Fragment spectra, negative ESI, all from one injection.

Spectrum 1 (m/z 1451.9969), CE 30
1452.0072 13 C81H145O17P2- precursor
699.5001 5
697.4810 22
695.4690 2
435.2515 2
433.2374 8
417.2412 8 C21H38O6P-
415.2278 14 C28H31O3-
304.2543 6
281.2486 73 C18H33O2-
279.2328 100 C18H31O2-
152.9948 50 C3H6O5P-
96.9681 5
78.9577 35
Result: Best ion formula, uncertain: C81H145O17P2-. Eluted at 532 s.

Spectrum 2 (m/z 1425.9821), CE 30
1413.1217 13
1355.7061 13
1281.7534 13
1141.9757 14
863.2101 14
654.1509 16
364.9170 14
304.2421 65 C20H32O2-•
281.2463 95
279.2329 93 C18H31O2-
255.2327 20 C16H31O2-
253.2173 46 C16H29O2-
152.9950 100 C3H6O5P-
78.9578 52
Result: Best ion formula, uncertain: C79H143O17P2-. A better scan would help confirm this. Eluted at 527 s.

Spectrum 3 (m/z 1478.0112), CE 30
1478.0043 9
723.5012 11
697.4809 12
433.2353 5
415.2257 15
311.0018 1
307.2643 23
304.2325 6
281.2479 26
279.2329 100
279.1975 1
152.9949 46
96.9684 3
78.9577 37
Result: A weak lead: CL 74:8, C83H146O17P2, [M-H]-. The selected precursor is its M+2 isotope peak. Eluted at 530 s.

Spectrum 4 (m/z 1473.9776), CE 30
1473.9709 29 C83H143O17P2- precursor
863.8856 5
855.4580 8
689.1229 6
304.2697 10
304.2286 11
281.2491 59 C18H33O2-
279.2327 100 C18H31O2-
254.9460 6 C5H5O8P2-
152.9951 33 C3H6O5P-
78.9577 10
Result: Best ion formula, uncertain: C83H143O17P2-. Eluted at 530 s.

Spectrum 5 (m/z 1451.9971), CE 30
1451.9882 8 C81H145O17P2- precursor
1067.8134 6
697.4824 22
433.2335 6
417.2395 7 C21H38O6P-
417.1759 5
415.2255 16 C21H36O6P-
304.2648 10
304.2243 8
283.2656 5
281.2481 70 C18H33O2-
279.2328 100 C18H31O2-
152.9948 55 C3H6O5P-
78.9577 43
Result: Best ion formula, uncertain: C81H145O17P2-. Eluted at 534 s.

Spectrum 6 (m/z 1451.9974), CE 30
1451.9857 14 C81H145O17P2- precursor
697.4822 30
435.2490 2
433.2368 8
417.2409 5 C21H38O6P-
415.2259 22
304.2507 6
281.2847 2
281.2487 62 C18H33O2-
279.2330 100 C18H31O2-
279.2076 2
152.9948 45 C3H6O5P-
96.9683 5
78.9577 29
Result: Best ion formula, uncertain: C81H145O17P2-. Eluted at 527 s.

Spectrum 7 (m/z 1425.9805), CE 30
793.9984 30
711.1758 43
567.2476 29
564.8481 35
304.2536 100
281.2503 48
279.2337 53 C18H31O2-
253.2163 32 C16H29O2-
152.9950 41 C3H6O5P-
78.9577 30
Result: A weak lead: CL 70:5, C79H144O17P2, [M-H]-. A better scan would help confirm this. Eluted at 531 s.

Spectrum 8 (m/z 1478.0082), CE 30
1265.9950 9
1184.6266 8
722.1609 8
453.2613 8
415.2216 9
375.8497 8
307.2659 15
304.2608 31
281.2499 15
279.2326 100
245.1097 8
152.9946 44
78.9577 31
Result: A weak lead: CL 74:8, C83H146O17P2, [M-H]-. The selected precursor is its M+2 isotope peak. Eluted at 528 s.

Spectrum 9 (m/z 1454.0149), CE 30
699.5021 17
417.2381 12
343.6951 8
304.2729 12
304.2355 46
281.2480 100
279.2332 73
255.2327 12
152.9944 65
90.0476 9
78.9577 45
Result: C81H147O17P2-; most likely C81H148O17P2 as [M-H]-. No structure assigned. Eluted at 551 s.

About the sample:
Sample origin: Homo sapiens
MS platform: Thermo Q Exactive HF hybrid Orbitrap
Treatment: fatty acid supplementation
Mass range: highmz
Time: 12 days
Method: reversed phase C18, negative mode
Genotype: wild type
Material: iPSC-derived cardiomyocytes
Project: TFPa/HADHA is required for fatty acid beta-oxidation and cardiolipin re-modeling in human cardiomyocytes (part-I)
